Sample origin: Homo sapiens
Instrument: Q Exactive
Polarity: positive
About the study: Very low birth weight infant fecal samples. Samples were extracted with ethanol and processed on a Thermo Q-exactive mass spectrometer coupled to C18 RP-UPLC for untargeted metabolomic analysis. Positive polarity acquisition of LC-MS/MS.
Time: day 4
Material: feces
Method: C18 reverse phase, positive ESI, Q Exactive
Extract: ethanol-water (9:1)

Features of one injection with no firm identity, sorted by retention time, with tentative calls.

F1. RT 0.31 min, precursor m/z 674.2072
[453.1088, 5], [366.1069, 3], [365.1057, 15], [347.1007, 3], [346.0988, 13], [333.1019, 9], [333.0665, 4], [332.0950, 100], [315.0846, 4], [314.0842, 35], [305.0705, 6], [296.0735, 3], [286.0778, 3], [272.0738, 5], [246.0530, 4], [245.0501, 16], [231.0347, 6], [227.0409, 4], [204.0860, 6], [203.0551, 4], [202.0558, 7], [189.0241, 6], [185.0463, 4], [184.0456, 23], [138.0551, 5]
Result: Ranked ion formulas (unconfirmed): C32H36NO15+ (score 0.43, explains 100%).

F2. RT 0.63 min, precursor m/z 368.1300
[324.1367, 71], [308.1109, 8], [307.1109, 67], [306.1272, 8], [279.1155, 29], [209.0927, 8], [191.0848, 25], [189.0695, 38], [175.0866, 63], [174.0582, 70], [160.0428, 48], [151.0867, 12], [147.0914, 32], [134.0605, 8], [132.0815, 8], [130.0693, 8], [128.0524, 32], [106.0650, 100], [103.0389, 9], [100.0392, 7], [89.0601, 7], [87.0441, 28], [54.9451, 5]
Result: [M+H]+ of C16H21N3O5S; a weak lead is CC1(C)SC(C(NC(=O)C(N)c2ccccc2)C(=O)O)NC1C(=O)O or something close to it. Likely class: Carboxylic acids and derivatives. Estimated probability 0.57.
Ranked candidates for C16H21N3O5S [M+H]+: CC1(C)SC(C(NC(=O)C(N)c2ccccc2)C(=O)O)NC1C(=O)O 0.57; other 0.43
Peaks: m/z 324.1367 C15H22N3O3S+ loss of CO2; m/z 307.1109 C15H19N2O3S+ loss of CH3NO2; m/z 306.1272 C15H20N3O2S+ loss of CH2O3; m/z 279.1155 C14H19N2O2S+ loss of C2H3NO3; m/z 209.0927 C10H13N2O3+; m/z 175.0866 C10H11N2O+; m/z 174.0582 C7H12NO2S+; m/z 160.0428 C6H10NO2S+; m/z 151.0867 C8H11N2O+; m/z 147.0914 C9H11N2+; m/z 134.0605 C8H8NO+; m/z 132.0815 C9H10N+; m/z 130.0693 C6H12NS+; m/z 128.0524 C6H10NS+; m/z 106.0650 C7H8N+; m/z 103.0389 C4H7O3+; m/z 100.0392 C4H6NO2+; m/z 89.0601 C4H9O2+; m/z 87.0441 C4H7O2+

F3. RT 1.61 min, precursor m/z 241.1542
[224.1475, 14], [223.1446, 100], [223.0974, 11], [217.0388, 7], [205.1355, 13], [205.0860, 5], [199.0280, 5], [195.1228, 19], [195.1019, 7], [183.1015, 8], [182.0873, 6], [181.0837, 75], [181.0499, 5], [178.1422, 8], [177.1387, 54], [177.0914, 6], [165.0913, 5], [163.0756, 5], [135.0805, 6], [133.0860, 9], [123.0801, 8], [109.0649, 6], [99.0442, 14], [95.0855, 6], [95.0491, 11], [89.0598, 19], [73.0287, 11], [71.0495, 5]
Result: Ion C12H21N2O3+, likely [M+H]+ of C12H20N2O3; structure open. Estimated probability 0.80.
Peaks: m/z 223.1446 C12H19N2O2+ loss of H2O; m/z 195.1019 C11H15O3+ loss of CH6N2; m/z 183.1015 C10H15O3+ loss of C2H6N2; m/z 177.1387 C11H17N2+ loss of CH2O2 + H2O; m/z 177.0914 C11H13O2+ loss of CH8N2O; m/z 165.0913 C10H13O2+ loss of C2H8N2O; m/z 163.0756 C10H11O2+ loss of C2H10N2O; m/z 135.0805 C9H11O+; m/z 123.0801 C8H11O+; m/z 109.0649 C7H9O+; m/z 99.0442 C5H7O2+; m/z 95.0855 C7H11+; m/z 95.0491 C6H7O+; m/z 73.0287 C3H5O2+; m/z 71.0495 C4H7O+

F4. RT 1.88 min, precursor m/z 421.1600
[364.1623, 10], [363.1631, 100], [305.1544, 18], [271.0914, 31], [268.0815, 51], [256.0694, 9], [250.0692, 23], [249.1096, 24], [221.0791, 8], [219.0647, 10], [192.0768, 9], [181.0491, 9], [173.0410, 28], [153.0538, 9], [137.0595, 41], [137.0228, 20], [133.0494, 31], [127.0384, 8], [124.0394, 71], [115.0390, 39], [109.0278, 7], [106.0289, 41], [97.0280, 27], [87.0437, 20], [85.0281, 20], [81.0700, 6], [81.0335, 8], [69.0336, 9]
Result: Fragments with one fitting formula: 115.0390 C5H7O3+, 87.0437 C4H7O2+, 85.0281 C4H5O2+, 81.0700 C6H9+.

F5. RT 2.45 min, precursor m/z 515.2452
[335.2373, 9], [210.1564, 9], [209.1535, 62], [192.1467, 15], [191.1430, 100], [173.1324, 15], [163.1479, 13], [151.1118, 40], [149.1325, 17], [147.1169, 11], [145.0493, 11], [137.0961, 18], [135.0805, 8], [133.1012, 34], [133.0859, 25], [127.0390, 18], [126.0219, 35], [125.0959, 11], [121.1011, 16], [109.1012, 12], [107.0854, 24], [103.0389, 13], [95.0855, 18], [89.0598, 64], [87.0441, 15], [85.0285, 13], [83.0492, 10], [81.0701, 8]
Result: Ion C25H39O11+, likely [M+H]+ of C25H38O11; structure open. Estimated probability 0.88.
Ranked candidates for C25H38O11 [M+H]+: CC1=CC(=O)CC(C)(C)C1C=CC(C)OC1OC(CO)C(O)C(OC(=O)CC(C)(O)CC(=O)O)C1O (in silico) 0.11; CC1=CC(=O)CC(C)(C)C1C=CC(C)OC1OC(COC(=O)CC(C)(O)CC(=O)O)C(O)C(O)C1O (in silico) 0.03; other 0.86
Peaks: m/z 335.2373 C24H31O+; m/z 209.1535 C13H21O2+; m/z 191.1430 C13H19O+; m/z 173.1324 C13H17+; m/z 163.1479 C12H19+; m/z 151.1118 C10H15O+; m/z 149.1325 C11H17+; m/z 147.1169 C11H15+; m/z 145.0493 C6H9O4+; m/z 137.0961 C9H13O+; m/z 135.0805 C9H11O+; m/z 133.1012 C10H13+; m/z 133.0859 C6H13O3+; m/z 127.0390 C6H7O3+; m/z 125.0959 C8H13O+; m/z 121.1011 C9H13+; m/z 109.1012 C8H13+; m/z 107.0854 C8H11+; m/z 103.0389 C4H7O3+; m/z 95.0855 C7H11+; m/z 89.0598 C4H9O2+; m/z 87.0441 C4H7O2+; m/z 85.0285 C4H5O2+; m/z 83.0492 C5H7O+; m/z 81.0701 C6H9+

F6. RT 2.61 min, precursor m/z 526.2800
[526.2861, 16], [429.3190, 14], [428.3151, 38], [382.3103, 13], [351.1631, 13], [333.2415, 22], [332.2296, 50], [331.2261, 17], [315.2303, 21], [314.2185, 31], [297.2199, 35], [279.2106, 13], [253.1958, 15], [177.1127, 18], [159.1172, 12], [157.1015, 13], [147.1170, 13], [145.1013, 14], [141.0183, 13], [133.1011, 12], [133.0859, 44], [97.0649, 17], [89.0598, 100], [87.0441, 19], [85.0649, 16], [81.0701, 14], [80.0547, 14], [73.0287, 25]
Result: Fragments with one fitting formula: 159.1172 C12H15+, 157.1015 C12H13+, 147.1170 C11H15+, 145.1013 C11H13+, 133.1011 C10H13+, 89.0598 C4H9O2+, 87.0441 C4H7O2+, 81.0701 C6H9+, 73.0287 C3H5O2+. Often a marker: 89.0598 (polyethylene glycol unit); isomers are possible.

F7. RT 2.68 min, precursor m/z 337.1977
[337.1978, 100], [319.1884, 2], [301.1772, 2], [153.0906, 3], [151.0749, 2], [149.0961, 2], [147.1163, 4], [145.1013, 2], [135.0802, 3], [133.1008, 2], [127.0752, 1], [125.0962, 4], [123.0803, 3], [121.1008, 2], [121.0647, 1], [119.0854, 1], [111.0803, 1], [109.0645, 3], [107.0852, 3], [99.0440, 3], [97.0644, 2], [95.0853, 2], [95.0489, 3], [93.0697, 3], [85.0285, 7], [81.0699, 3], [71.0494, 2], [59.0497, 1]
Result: Mass differences fit H2O to 319.1884, 2 H2O to 301.1772. Fragments with one fitting formula: 147.1163 C11H15+, 145.1013 C11H13+, 133.1008 C10H13+, 121.1008 C9H13+, 119.0854 C9H11+, 107.0852 C8H11+, 95.0853 C7H11+, 93.0697 C7H9+, 85.0285 C4H5O2+, 81.0699 C6H9+, 71.0494 C4H7O+, 59.0497 C3H7O+. Ranked ion formulas (unconfirmed): C14H29N2O7+ (score 0.41, explains 100%); C17H30NaO5+ (score 0.14, explains 100%).

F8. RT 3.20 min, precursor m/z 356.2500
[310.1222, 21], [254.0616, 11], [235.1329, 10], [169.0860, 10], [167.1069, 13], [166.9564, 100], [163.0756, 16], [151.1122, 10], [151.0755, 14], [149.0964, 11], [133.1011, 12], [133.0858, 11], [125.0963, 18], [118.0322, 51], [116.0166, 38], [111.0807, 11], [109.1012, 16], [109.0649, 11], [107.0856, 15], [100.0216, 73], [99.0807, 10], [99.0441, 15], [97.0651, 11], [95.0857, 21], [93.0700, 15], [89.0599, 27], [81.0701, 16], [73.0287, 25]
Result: Fragments with one fitting formula: 151.1122 C10H15O+, 149.0964 C10H13O+, 133.1011 C10H13+, 111.0807 C7H11O+, 109.1012 C8H13+, 107.0856 C8H11+, 99.0807 C6H11O+, 97.0651 C6H9O+, 95.0857 C7H11+, 93.0700 C7H9+, 89.0599 C4H9O2+, 81.0701 C6H9+, 73.0287 C3H5O2+. Often a marker: 89.0599 (polyethylene glycol unit); isomers are possible.

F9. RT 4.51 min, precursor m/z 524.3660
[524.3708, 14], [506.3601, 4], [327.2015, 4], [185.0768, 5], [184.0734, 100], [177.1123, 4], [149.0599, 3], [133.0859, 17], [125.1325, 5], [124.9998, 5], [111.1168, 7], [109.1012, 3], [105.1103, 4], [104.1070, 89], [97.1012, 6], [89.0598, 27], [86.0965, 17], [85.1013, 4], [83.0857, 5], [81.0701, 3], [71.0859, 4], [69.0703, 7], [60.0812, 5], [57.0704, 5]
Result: Fragments with one fitting formula: 111.1168 C8H15+, 104.1070 C5H14NO+, 97.1012 C7H13+, 89.0598 C4H9O2+, 86.0965 C5H12N+, 69.0703 C5H9+. Often a marker: 104.1070 (choline), 89.0598 (polyethylene glycol unit); isomers are possible.

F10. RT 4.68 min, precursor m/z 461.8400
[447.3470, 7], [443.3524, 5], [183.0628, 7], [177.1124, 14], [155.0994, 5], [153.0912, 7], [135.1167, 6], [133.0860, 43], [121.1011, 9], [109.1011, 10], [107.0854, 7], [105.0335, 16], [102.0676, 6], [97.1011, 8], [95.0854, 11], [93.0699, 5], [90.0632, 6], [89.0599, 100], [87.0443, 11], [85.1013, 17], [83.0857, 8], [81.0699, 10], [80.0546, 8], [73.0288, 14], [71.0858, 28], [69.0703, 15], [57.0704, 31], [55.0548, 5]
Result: Fragments with one fitting formula: 135.1167 C10H15+, 121.1011 C9H13+, 109.1011 C8H13+, 107.0854 C8H11+, 97.1011 C7H13+, 95.0854 C7H11+, 93.0699 C7H9+, 89.0599 C4H9O2+, 87.0443 C4H7O2+, 85.1013 C6H13+, 83.0857 C6H11+, 81.0699 C6H9+, 73.0288 C3H5O2+, 71.0858 C5H11+, 69.0703 C5H9+, 57.0704 C4H9+. Often a marker: 89.0599 (polyethylene glycol unit); isomers are possible.

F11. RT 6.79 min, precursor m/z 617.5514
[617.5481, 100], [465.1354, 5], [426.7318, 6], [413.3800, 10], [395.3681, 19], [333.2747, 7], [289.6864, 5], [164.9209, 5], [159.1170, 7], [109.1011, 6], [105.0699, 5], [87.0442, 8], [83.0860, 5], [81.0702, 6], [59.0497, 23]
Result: Ion formula probably C40H73O4+. Estimated probability 0.53.
Peaks: m/z 617.5481 C40H73O4+ (precursor); m/z 413.3800 C29H49O+; m/z 159.1170 C12H15+; m/z 109.1011 C8H13+; m/z 105.0699 C8H9+; m/z 87.0442 C4H7O2+; m/z 83.0860 C6H11+; m/z 81.0702 C6H9+; m/z 59.0497 C3H7O+

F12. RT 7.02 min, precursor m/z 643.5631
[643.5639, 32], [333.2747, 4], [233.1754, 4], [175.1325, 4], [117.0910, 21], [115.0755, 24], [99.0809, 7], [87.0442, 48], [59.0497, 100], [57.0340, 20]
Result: Fragments with one fitting formula: 99.0809 C6H11O+, 87.0442 C4H7O2+, 59.0497 C3H7O+, 57.0340 C3H5O+. Ranked ion formulas (unconfirmed): C37H75N2O6+ (score 0.37, explains 87%); C42H75O4+ (score 0.21, explains 80%).

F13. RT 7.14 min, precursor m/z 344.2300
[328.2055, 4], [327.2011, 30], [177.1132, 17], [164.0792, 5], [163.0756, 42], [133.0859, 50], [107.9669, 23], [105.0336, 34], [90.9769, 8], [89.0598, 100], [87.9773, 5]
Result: [M+NH4]+ of C14H30O8, probably heptaethylene glycol, OCCOCCOCCOCCOCCOCCOCCO. Likely class: Organooxygen compounds. Estimated probability 0.87.
Ranked candidates for C14H30O8 [M+NH4]+: heptaethylene glycol, OCCOCCOCCOCCOCCOCCOCCO 0.87; other 0.13
Peaks: m/z 327.2011 C14H31O8+ loss of NH3; m/z 177.1132 C8H17O4+; m/z 163.0756 C10H11O2+; m/z 133.0859 C6H13O3+; m/z 105.0336 C7H5O+; m/z 89.0598 C4H9O2+

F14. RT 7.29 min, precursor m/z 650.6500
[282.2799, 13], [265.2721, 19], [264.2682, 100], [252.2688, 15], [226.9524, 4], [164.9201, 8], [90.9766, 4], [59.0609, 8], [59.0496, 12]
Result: Fragments with one fitting formula: 59.0609 C2H7N2+, 59.0496 C3H7O+.

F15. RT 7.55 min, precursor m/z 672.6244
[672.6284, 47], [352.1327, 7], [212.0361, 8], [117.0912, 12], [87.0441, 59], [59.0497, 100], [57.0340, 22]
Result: A weak lead: Cer 42:1;O2, C42H83NO3, [M+Na]+. This ion alone may not settle the call. Estimated probability 0.51.
Peaks: m/z 672.6284 C42H83NNaO3+ (precursor); m/z 117.0912 C6H13O2+; m/z 87.0441 C4H7O2+; m/z 59.0497 C3H7O+; m/z 57.0340 C3H5O+
